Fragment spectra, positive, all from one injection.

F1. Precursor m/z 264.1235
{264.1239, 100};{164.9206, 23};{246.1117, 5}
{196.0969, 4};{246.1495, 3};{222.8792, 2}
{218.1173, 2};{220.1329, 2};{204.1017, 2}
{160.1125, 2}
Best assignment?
Ion formula C14H18NO4+; adduct and structure open. This scan alone may not settle the call. Retention time: 43 s.

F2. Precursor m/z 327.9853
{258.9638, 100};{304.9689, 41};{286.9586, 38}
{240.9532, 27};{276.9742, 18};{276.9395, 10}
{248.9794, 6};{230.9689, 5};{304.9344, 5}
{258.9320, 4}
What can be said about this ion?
Reads as inorganic or metal-containing ion. Confidence 0.80. Retention time: 35 s.

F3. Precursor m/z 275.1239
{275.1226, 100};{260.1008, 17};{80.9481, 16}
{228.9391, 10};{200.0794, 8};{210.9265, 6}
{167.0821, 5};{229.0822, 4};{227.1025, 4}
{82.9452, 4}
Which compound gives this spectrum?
Ion C11H19N2O6+, likely [M+H]+ of C11H18N2O6; structure open. Retention time: 45 s.

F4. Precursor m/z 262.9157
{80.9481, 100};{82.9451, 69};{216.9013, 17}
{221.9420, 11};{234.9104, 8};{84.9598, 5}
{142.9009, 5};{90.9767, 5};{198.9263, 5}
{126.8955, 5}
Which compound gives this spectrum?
Reads as inorganic or metal-containing ion. Confidence 0.80. Retention time: 38 s.

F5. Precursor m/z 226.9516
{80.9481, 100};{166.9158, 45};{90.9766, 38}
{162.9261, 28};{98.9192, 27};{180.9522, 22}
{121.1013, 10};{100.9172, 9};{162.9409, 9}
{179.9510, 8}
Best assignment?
Reads as inorganic or metal-containing ion. Confidence 0.80. Retention time: 38 s.

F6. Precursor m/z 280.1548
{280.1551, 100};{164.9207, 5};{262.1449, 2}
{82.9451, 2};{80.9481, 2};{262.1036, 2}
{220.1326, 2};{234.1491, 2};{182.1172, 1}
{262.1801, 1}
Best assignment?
Best ion formula, uncertain: C15H22NO4+. Retention time: 43 s.

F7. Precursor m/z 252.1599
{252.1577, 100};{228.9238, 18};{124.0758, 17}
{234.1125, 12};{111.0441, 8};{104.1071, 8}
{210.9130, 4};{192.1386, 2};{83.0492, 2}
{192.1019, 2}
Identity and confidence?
Mass differences fit C2H4O2 to 192.1386. Low-mass fragments fit 124.0758 C7H10NO+, 111.0441 C6H7O2+, 104.1071 C5H14NO+, 83.0492 C5H7O+. Formula: undetermined. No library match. Retention time: 44 s.

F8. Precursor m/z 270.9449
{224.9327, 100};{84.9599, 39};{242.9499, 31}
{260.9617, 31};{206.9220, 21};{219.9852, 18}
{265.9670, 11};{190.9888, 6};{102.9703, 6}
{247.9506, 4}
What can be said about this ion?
Reads as inorganic or metal-containing ion. Confidence 0.80. Retention time: 36 s.

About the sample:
Source given for the study: environmental samples
MS platform: Q Exactive
Run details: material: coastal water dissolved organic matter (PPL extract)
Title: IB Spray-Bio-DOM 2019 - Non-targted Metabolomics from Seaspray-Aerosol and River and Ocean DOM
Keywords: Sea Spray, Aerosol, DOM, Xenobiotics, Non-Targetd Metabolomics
